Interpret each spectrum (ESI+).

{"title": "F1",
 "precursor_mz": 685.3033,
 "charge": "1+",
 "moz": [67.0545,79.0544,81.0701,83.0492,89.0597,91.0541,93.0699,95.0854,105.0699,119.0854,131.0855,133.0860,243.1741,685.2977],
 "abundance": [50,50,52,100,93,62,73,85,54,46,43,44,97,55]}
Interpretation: Small ions: 131.0855 C10H11+, 119.0854 C9H11+, 105.0699 C8H9+, 95.0854 C7H11+, 93.0699 C7H9+, 91.0541 C7H7+, 89.0597 C4H9O2+, 83.0492 C5H7O+, 81.0701 C6H9+, 79.0544 C6H7+, 67.0545 C5H7+. Formula candidates: C33H49O15+ 0.19. Elutes at 308 s.

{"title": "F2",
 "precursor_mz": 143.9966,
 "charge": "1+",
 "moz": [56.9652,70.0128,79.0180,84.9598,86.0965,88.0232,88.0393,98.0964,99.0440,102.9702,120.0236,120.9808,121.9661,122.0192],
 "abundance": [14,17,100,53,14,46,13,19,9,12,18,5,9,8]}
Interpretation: Small ions: 79.0180 C5H3O+. Elutes at 306 s.

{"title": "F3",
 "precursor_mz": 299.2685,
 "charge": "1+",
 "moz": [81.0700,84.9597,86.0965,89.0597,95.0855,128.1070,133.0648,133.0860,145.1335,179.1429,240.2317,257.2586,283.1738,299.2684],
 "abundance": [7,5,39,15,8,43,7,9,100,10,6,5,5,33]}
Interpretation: C17H35N2O2+; most likely C17H34N2O2 as [M+H]+. No structure assigned. Estimated probability 0.86. Elutes at 312 s.
Peak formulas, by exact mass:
- 299.2684 C17H35N2O2+ precursor
- 257.2586 C15H33N2O+
- 240.2317 C15H30NO+
- 145.1335 C7H17N2O+
- 133.0648 C9H9O+
- 128.1070 C7H14NO+
- 95.0855 C7H11+
- 86.0965 C5H12N+
- 81.0700 C6H9+
Ranked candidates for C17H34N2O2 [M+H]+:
- CCCCCCCCCC(=O)NCCCCCNC(C)=O (in silico): 17%
- something else: 83%

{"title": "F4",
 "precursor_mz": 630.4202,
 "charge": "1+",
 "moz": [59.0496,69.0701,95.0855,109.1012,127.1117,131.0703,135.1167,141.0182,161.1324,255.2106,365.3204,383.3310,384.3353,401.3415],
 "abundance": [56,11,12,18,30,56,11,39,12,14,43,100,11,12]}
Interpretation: Ion formula C33H60NO10+; adduct and structure open. This ion alone may not settle the call. Estimated probability 0.91. Elutes at 311 s.
Peak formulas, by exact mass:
- 401.3415 C27H45O2+
- 255.2106 C19H27+
- 161.1324 C12H17+
- 141.0182 C6H5O4+
- 135.1167 C10H15+
- 131.0703 C6H11O3+
- 127.1117 C8H15O+
- 109.1012 C8H13+
- 95.0855 C7H11+
- 69.0701 C5H9+
- 59.0496 C3H7O+

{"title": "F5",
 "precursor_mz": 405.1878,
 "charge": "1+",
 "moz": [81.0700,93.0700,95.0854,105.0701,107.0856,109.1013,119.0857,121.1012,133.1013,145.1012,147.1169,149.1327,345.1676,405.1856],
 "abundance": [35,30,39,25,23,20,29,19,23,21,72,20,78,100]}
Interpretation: Losses from the precursor: C2H4O2 to 345.1676. Small ions: 149.1327 C11H17+, 147.1169 C11H15+, 145.1012 C11H13+, 121.1012 C9H13+, 119.0857 C9H11+, 109.1013 C8H13+, 107.0856 C8H11+, 105.0701 C8H9+, 95.0854 C7H11+, 93.0700 C7H9+, 81.0700 C6H9+. Elutes at 313 s.

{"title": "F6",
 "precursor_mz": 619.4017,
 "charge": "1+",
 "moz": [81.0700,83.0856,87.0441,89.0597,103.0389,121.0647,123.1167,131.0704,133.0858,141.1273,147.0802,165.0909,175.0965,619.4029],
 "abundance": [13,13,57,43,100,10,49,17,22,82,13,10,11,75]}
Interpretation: C30H60NaO11+; most likely C30H60O11 as [M+Na]+. No structure assigned. Likely class: Organooxygen compounds. This ion alone may not settle the call. Estimated probability 0.89. Elutes at 322 s.
Peak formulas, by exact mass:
- 619.4029 C30H60NaO11+ precursor
- 175.0965 C8H15O4+
- 165.0909 C10H13O2+
- 147.0802 C10H11O+
- 141.1273 C9H17O+
- 131.0704 C6H11O3+
- 123.1167 C9H15+
- 121.0647 C8H9O+
- 103.0389 C4H7O3+
- 89.0597 C4H9O2+
- 87.0441 C4H7O2+
- 83.0856 C6H11+
- 81.0700 C6H9+

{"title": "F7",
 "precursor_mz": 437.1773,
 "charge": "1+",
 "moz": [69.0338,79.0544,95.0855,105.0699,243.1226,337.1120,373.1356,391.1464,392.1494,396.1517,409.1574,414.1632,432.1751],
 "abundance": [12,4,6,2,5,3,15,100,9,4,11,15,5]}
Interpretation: Small ions: 95.0855 C7H11+, 69.0338 C4H5O+. Elutes at 315 s.

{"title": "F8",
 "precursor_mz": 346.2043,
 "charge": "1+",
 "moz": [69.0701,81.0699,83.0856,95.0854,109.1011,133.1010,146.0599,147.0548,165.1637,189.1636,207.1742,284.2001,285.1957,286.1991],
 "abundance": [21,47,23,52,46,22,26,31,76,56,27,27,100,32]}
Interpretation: C17H32NO4S+; most likely C17H31NO4S as [M+H]+. No structure assigned. Likely class: Carboxylic acids and derivatives. This scan alone may not settle the call. Estimated probability 0.75. Elutes at 307 s.
Peak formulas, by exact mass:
- 207.1742 C14H23O+
- 189.1636 C14H21+
- 165.1637 C12H21+
- 146.0599 C9H8NO+
- 109.1011 C8H13+
- 95.0854 C7H11+
- 83.0856 C6H11+
- 81.0699 C6H9+
- 69.0701 C5H9+

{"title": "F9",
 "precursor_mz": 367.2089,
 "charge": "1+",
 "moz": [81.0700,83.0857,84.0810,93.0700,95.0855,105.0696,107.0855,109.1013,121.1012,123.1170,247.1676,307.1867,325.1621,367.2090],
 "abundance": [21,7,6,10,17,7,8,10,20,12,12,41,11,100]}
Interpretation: Losses from the precursor: C3H6 to 325.1621. Small ions: 123.1170 C9H15+, 121.1012 C9H13+, 109.1013 C8H13+, 107.0855 C8H11+, 105.0696 C8H9+, 95.0855 C7H11+, 93.0700 C7H9+, 84.0810 C5H10N+, 83.0857 C6H11+, 81.0700 C6H9+. Elutes at 314 s.

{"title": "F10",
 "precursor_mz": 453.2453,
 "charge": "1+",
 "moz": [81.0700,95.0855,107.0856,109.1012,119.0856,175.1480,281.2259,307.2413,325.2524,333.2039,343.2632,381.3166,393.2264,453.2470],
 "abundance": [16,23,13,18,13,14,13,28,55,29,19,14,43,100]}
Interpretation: C22H38NaO8+; most likely C22H38O8 as [M+Na]+. No structure assigned. Estimated probability 0.71. Elutes at 306 s.
Peak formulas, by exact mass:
- 453.2470 C22H38NaO8+ precursor
- 333.2039 C18H30NaO4+
- 281.2259 C21H29+
- 175.1480 C13H19+
- 119.0856 C9H11+
- 109.1012 C8H13+
- 107.0856 C8H11+
- 95.0855 C7H11+
- 81.0700 C6H9+

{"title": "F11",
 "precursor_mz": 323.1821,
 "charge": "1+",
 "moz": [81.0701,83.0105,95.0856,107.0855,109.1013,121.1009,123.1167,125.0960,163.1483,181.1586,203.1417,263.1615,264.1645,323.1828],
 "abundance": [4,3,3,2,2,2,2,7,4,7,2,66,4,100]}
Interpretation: C16H28NaO5+; most likely C16H28O5 as [M+Na]+. No structure assigned. Estimated probability 0.76. Elutes at 320 s.
Peak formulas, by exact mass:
- 323.1828 C16H28NaO5+ precursor
- 263.1615 C14H24NaO3+
- 181.1586 C12H21O+
- 163.1483 C12H19+
- 125.0960 C8H13O+
- 95.0856 C7H11+
- 83.0105 C2H4NaO2+
- 81.0701 C6H9+

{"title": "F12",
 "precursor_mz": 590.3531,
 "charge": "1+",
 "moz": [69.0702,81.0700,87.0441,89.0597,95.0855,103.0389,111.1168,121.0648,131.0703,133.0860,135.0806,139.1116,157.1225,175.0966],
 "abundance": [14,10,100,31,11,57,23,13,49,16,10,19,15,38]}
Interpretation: C29H52NO11+; most likely C29H48O11 as [M+NH4]+. No structure assigned. Estimated probability 0.85. Elutes at 308 s.
Peak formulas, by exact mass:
- 175.0966 C8H15O4+
- 157.1225 C9H17O2+
- 139.1116 C9H15O+
- 135.0806 C9H11O+
- 131.0703 C6H11O3+
- 121.0648 C8H9O+
- 111.1168 C8H15+
- 103.0389 C4H7O3+
- 95.0855 C7H11+
- 89.0597 C4H9O2+
- 87.0441 C4H7O2+
- 81.0700 C6H9+
- 69.0702 C5H9+

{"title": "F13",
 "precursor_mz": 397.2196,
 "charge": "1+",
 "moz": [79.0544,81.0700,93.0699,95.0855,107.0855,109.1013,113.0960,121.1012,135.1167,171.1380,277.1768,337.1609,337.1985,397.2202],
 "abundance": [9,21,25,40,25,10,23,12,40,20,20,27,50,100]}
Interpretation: Losses from the precursor: C2H4O2 to 337.1985. Small ions: 171.1380 C10H19O2+, 135.1167 C10H15+, 121.1012 C9H13+, 113.0960 C7H13O+, 109.1013 C8H13+, 107.0855 C8H11+, 95.0855 C7H11+, 93.0699 C7H9+, 81.0700 C6H9+, 79.0544 C6H7+. Elutes at 307 s.

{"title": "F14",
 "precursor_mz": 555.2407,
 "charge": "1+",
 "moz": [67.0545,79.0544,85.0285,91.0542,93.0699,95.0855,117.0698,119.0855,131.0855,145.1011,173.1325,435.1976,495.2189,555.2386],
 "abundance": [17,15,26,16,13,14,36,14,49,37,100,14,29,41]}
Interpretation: C25H40NaO12+; most likely C25H40O12 as [M+Na]+. No structure assigned. This ion alone may not settle the call. Estimated probability 0.72. Elutes at 322 s.
Peak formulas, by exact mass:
- 555.2386 C25H40NaO12+ precursor
- 495.2189 C23H36NaO10+
- 435.1976 C21H32NaO8+
- 173.1325 C13H17+
- 145.1011 C11H13+
- 131.0855 C10H11+
- 119.0855 C9H11+
- 117.0698 C9H9+
- 95.0855 C7H11+
- 93.0699 C7H9+
- 91.0542 C7H7+
- 85.0285 C4H5O2+
- 79.0544 C6H7+
- 67.0545 C5H7+

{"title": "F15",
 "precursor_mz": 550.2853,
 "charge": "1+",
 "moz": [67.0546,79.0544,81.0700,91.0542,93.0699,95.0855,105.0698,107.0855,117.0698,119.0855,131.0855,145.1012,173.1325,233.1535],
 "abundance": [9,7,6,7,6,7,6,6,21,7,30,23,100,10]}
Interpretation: C25H44NO12+; most likely C25H40O12 as [M+NH4]+. No structure assigned. Estimated probability 0.79. Elutes at 321 s.
Peak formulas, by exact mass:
- 233.1535 C15H21O2+
- 173.1325 C13H17+
- 145.1012 C11H13+
- 131.0855 C10H11+
- 119.0855 C9H11+
- 117.0698 C9H9+
- 107.0855 C8H11+
- 105.0698 C8H9+
- 95.0855 C7H11+
- 93.0699 C7H9+
- 91.0542 C7H7+
- 81.0700 C6H9+
- 79.0544 C6H7+
- 67.0546 C5H7+

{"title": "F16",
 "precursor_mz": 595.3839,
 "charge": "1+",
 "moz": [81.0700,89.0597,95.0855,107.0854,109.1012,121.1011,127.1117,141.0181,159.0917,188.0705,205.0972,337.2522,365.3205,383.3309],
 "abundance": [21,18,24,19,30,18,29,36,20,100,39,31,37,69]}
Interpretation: Ion formula C33H55O9+; adduct and structure open. Likely class: Steroids and steroid derivatives. Estimated probability 0.99. Elutes at 312 s.
Peak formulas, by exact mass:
- 383.3309 C27H43O+
- 365.3205 C27H41+
- 141.0181 C6H5O4+
- 127.1117 C8H15O+
- 121.1011 C9H13+
- 109.1012 C8H13+
- 107.0854 C8H11+
- 95.0855 C7H11+
- 81.0700 C6H9+

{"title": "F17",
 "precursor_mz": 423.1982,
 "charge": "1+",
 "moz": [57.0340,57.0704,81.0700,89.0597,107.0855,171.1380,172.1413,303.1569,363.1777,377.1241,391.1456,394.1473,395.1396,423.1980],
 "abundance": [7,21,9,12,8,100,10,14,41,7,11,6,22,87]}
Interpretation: Best ion formula, uncertain: C20H32NaO8+. Estimated probability 0.51. Elutes at 318 s.
Peak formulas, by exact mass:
- 423.1980 C20H32NaO8+ precursor
- 363.1777 C18H28NaO6+
- 303.1569 C16H24NaO4+
- 171.1380 C10H19O2+
- 107.0855 C8H11+
- 89.0597 C4H9O2+
- 81.0700 C6H9+
- 57.0704 C4H9+
- 57.0340 C3H5O+

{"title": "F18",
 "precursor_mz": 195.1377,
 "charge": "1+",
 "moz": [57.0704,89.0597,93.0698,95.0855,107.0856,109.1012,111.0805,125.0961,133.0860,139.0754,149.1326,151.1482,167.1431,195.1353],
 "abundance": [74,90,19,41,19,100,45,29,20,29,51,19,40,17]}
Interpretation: C12H19O2+; most likely C12H18O2 as [M+H]+. No structure assigned. Estimated probability 0.88. Elutes at 307 s.
Peak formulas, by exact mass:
- 167.1431 C11H19O+
- 151.1482 C11H19+
- 149.1326 C11H17+
- 139.0754 C8H11O2+
- 125.0961 C8H13O+
- 111.0805 C7H11O+
- 109.1012 C8H13+
- 107.0856 C8H11+
- 95.0855 C7H11+
- 93.0698 C7H9+
- 57.0704 C4H9+

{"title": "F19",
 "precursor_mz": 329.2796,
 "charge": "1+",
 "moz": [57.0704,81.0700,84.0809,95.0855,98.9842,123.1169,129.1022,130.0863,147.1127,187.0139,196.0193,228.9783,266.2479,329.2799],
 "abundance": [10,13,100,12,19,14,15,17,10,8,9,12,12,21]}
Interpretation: C18H37N2O3+; most likely C18H36N2O3 as [M+H]+. No structure assigned. Estimated probability 0.90. Elutes at 311 s.
Peak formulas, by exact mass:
- 329.2799 C18H37N2O3+ precursor
- 266.2479 C17H32NO+
- 147.1127 C6H15N2O2+
- 130.0863 C6H12NO2+
- 129.1022 C6H13N2O+
- 123.1169 C9H15+
- 95.0855 C7H11+
- 84.0809 C5H10N+
- 81.0700 C6H9+
- 57.0704 C4H9+
Ranked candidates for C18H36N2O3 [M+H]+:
- Lauroyl Lysine, CCCCCCCCCCCC(=O)NCCCCC(N)C(=O)O: 19%
- Lys-C12:0, CCCCCCCCCCCC(=O)NC(CCCCN)C(=O)O: 8%
- something else: 73%

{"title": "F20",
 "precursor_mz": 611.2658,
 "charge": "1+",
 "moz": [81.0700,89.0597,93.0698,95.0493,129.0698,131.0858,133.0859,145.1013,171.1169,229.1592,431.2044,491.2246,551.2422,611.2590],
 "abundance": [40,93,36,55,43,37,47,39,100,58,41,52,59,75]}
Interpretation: Losses from the precursor: C6H12O6 to 431.2044. Formula candidates: C25H43N2O15+ 0.59. Assuming C25H43N2O15+: fragments: 551.2422 C23H39N2O13+, 491.2246 C21H35N2O11+, 431.2044 C24H31O7+, 229.1592 C16H21O+, 171.1169 C13H15+, 145.1013 C11H13+, 131.0858 C10H11+, 129.0698 C10H9+, 95.0493 C6H7O+, 93.0698 C7H9+, 89.0597 C4H9O2+, 81.0700 C6H9+. Elutes at 318 s.

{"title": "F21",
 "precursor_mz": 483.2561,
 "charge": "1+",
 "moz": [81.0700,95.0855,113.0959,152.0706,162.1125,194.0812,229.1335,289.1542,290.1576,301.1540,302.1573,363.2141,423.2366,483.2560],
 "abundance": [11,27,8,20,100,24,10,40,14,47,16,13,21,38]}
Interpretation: Best ion formula, uncertain: C23H40NaO9+. This ion alone may not settle the call. Much of the strong signal is not assigned to this ion. Elutes at 319 s.

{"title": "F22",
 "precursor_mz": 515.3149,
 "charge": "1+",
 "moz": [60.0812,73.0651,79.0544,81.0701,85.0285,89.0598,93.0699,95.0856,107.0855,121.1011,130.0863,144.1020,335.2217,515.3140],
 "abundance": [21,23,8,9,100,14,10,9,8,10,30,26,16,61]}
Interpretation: Formula candidates: C26H47N2O6S+ 0.73. Assuming C26H47N2O6S+: fragment formulas: 335.2217 C20H31O4+, 144.1020 C7H14NO2+, 130.0863 C6H12NO2+, 121.1011 C9H13+, 107.0855 C8H11+, 95.0856 C7H11+, 93.0699 C7H9+, 85.0285 C4H5O2+, 81.0701 C6H9+, 79.0544 C6H7+, 73.0651 C4H9O+, 60.0812 C3H10N+. Elutes at 315 s.

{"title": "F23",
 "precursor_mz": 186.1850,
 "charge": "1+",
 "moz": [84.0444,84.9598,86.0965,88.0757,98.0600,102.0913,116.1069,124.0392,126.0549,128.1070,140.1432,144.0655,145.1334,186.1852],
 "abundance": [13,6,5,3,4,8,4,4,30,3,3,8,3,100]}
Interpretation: Best ion formula, uncertain: C11H24NO+. Elutes at 319 s.

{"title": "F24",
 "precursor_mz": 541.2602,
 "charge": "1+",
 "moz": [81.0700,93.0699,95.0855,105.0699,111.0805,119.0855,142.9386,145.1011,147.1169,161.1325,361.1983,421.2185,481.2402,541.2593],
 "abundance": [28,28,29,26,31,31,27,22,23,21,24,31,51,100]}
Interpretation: C25H42NaO11+; most likely C25H42O11 as [M+Na]+. No structure assigned. This ion alone may not settle the call. Estimated probability 0.78. Elutes at 309 s.
Peak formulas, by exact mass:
- 541.2593 C25H42NaO11+ precursor
- 481.2402 C23H38NaO9+
- 421.2185 C21H34NaO7+
- 361.1983 C19H30NaO5+
- 161.1325 C12H17+
- 147.1169 C11H15+
- 145.1011 C11H13+
- 119.0855 C9H11+
- 111.0805 C7H11O+
- 105.0699 C8H9+
- 95.0855 C7H11+
- 93.0699 C7H9+
- 81.0700 C6H9+

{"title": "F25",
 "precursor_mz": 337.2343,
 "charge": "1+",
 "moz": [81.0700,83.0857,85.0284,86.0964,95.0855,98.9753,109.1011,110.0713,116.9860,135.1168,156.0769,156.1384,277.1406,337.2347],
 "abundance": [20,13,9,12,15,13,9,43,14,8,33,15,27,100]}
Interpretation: Small ions: 156.1384 C9H18NO+, 156.0769 C6H10N3O2+, 135.1168 C10H15+, 110.0713 C5H8N3+, 109.1011 C8H13+, 95.0855 C7H11+, 86.0964 C5H12N+, 85.0284 C4H5O2+, 83.0857 C6H11+, 81.0700 C6H9+. Elutes at 310 s.

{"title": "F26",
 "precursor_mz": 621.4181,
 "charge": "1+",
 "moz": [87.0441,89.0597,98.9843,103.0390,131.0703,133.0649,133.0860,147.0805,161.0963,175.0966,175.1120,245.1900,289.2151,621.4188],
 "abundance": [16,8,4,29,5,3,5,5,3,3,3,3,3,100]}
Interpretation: Tentatively PPG (10), CC(O)COC(C)COC(C)COC(C)COC(C)COC(C)COC(C)COC(C)COC(C)COC(C)CO (C30H62O11, [M+Na]+). Likely class: Organooxygen compounds. This ion alone may not settle the call. Estimated probability 0.51. Elutes at 311 s.
Peak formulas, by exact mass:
- 621.4188 C30H62NaO11+ precursor
- 289.2151 C19H29O2+
- 245.1900 C17H25O+
- 175.1120 C12H15O+
- 175.0966 C8H15O4+
- 161.0963 C11H13O+
- 147.0805 C10H11O+
- 133.0649 C9H9O+
- 131.0703 C6H11O3+
- 103.0390 C4H7O3+
- 89.0597 C4H9O2+
- 87.0441 C4H7O2+

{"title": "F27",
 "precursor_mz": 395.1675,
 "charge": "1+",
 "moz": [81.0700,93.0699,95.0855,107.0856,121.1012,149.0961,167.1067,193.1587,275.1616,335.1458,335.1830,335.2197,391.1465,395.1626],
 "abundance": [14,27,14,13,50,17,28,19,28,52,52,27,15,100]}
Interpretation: Losses from the precursor: C2H4O2 to 335.1458. Small ions: 149.0961 C10H13O+, 121.1012 C9H13+, 107.0856 C8H11+, 95.0855 C7H11+, 93.0699 C7H9+, 81.0700 C6H9+. Formula candidates: C18H28NaO8+ 0.21. Elutes at 320 s.

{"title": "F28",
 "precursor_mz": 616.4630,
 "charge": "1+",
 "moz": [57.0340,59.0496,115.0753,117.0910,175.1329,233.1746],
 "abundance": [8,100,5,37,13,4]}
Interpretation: Likely PPG (10), CC(O)COC(C)COC(C)COC(C)COC(C)COC(C)COC(C)COC(C)COC(C)COC(C)CO (C30H62O11, [M+NH4]+). Likely class: Organooxygen compounds. Estimated probability 0.81. Elutes at 311 s.
Peak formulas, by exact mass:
- 233.1746 C12H25O4+
- 175.1329 C9H19O3+
- 117.0910 C6H13O2+
- 115.0753 C6H11O2+
- 59.0496 C3H7O+
- 57.0340 C3H5O+
Ranked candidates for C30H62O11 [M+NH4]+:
- PPG (10), CC(O)COC(C)COC(C)COC(C)COC(C)COC(C)COC(C)COC(C)COC(C)COC(C)CO: 81%
- CC(O)COC(C)COC(C)COC(C)COC(C)COCC(C)OCC(C)OCC(C)OCC(C)OCC(C)O: 6%
- something else: 13%

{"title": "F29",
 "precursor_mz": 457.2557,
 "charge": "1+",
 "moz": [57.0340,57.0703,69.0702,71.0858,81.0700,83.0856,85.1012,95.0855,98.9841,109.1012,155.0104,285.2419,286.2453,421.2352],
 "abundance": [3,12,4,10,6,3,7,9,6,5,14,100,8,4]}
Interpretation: A weak lead: LPG 14:0, C20H41O9P, [M+H]+. Estimated probability 0.67. Elutes at 321 s.
Peak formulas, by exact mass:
- 285.2419 C17H33O3+
- 155.0104 C3H8O5P+
- 109.1012 C8H13+
- 98.9841 H4O4P+
- 95.0855 C7H11+
- 85.1012 C6H13+
- 81.0700 C6H9+
- 71.0858 C5H11+
- 57.0703 C4H9+

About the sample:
Species: Homo sapiens
MS platform: Q Exactive
Study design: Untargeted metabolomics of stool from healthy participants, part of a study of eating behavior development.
Method: C18 RP-UHPLC, Q Exactive, positive mode
Clinical group: healthy
Extract: ethanol-water (9:1)
Material: stool
Dataset: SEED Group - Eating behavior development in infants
Tags: Metabolomics
MassIVE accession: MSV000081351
